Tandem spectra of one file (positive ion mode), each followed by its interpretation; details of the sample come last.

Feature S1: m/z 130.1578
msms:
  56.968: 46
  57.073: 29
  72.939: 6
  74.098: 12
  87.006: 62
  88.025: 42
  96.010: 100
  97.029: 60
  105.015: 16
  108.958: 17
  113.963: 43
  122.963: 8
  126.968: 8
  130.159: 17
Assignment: Ion formula probably C8H20N+. The call may need more than this one scan. Some main peaks are unassigned, so the spectrum may be mixed. RT = 2.6 min

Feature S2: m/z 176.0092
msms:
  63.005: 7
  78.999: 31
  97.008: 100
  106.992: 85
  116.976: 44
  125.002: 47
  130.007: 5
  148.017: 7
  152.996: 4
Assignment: Formula candidates: C5H7NO4P+ (47% of fragment height). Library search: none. RT = 2.8 min

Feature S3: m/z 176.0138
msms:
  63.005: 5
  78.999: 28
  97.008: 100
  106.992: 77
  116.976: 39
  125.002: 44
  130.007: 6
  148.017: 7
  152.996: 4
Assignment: Reads as calcium adduct ion (CaC8H8O2+). RT = 2.8 min

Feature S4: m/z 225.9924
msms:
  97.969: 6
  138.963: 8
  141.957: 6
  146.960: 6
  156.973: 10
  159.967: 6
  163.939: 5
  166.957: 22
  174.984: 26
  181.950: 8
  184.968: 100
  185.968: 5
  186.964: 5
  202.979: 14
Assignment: Likely inorganic or metal-containing ion. RT = 3.1 min

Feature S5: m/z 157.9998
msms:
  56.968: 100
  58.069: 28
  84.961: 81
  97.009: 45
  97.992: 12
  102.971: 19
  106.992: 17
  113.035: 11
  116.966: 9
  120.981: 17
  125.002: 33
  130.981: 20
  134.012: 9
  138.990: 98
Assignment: Reads as calcium adduct ion (CaC6H7ONa+). RT = 3.5 min

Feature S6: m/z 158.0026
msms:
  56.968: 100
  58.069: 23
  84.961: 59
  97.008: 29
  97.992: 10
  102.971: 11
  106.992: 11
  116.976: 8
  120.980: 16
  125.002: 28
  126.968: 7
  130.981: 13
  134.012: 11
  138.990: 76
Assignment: Reads as calcium adduct ion (CaC8H6O+). RT = 3.5 min

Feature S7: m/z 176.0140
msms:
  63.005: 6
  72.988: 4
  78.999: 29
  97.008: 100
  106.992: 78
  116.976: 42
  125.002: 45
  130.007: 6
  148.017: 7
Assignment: Reads as calcium adduct ion (CaC8H8O2+). RT = 3.9 min

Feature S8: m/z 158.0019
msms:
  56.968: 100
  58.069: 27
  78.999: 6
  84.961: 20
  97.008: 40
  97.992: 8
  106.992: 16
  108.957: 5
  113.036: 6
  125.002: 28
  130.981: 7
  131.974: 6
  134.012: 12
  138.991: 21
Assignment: Reads as calcium adduct ion (CaC6H4N3+). RT = 4.5 min

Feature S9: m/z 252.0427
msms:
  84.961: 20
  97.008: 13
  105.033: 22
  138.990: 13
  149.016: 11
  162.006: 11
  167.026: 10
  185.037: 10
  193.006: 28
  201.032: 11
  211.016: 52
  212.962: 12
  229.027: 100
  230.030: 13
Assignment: Likely metal adduct ion. RT = 5.7 min

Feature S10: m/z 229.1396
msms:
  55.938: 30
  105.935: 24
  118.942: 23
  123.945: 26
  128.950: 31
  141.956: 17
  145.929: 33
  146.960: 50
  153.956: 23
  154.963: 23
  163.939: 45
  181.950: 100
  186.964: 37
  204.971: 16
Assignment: Likely inorganic or metal-containing ion. RT = 5.8 min

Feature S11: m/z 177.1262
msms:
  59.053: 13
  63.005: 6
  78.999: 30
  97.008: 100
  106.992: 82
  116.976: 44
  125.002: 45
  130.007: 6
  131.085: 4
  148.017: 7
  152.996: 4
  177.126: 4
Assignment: Ion formula probably C12H17O+. The call may need more than this one scan. Some main peaks are unassigned, so the spectrum may be mixed. RT = 5.9 min

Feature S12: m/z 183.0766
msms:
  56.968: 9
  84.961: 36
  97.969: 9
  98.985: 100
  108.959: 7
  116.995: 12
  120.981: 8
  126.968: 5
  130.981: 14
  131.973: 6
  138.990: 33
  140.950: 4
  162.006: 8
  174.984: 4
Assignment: C6H16O4P+; most likely C6H15O4P as [M+H]+. No structure assigned. RT = 5.9 min.
Possible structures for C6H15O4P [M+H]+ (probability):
  Triethyl phosphate, CCOP(=O)(OCC)OCC: 0.17
  none of these: 0.83
Peak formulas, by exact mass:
  98.985: H4O4P+ loss of C6H12

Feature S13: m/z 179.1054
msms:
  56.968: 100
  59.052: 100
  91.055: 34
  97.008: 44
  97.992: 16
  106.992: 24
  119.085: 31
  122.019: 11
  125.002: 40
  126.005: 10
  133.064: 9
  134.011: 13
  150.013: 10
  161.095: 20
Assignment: C11H15O2+; most likely C11H14O2 as [M+H]+. No structure assigned. Some main peaks are unassigned, so the spectrum may be mixed. RT = 6.0 min

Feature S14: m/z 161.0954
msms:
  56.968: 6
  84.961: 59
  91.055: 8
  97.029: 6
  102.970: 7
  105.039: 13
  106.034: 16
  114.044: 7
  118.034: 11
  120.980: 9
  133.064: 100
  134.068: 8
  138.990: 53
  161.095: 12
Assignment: Ion formula probably C11H13O+. Some main peaks are unassigned, so the spectrum may be mixed. RT = 6.1 min

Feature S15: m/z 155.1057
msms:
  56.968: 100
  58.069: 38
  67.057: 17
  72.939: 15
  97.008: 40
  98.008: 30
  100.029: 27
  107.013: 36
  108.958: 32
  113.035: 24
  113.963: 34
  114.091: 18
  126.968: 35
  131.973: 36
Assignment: C9H15O2+; most likely C9H14O2 as [M+H]+. No structure assigned. Some main peaks are unassigned, so the spectrum may be mixed. RT = 6.6 min

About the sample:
Species: Taonia atomaria
Instrument: LCMS-qTOF
Preparation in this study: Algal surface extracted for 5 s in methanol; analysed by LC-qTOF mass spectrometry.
Study design: Surface metabolites of the brown alga Taonia atomaria were extracted by a brief methanol dip as part of the EMBRC-France EMPREINTES project.
Material: algal surface extract
Extract: methanol, 5 s surface dip
Dataset: Taonia atomaria EMPREINTES project
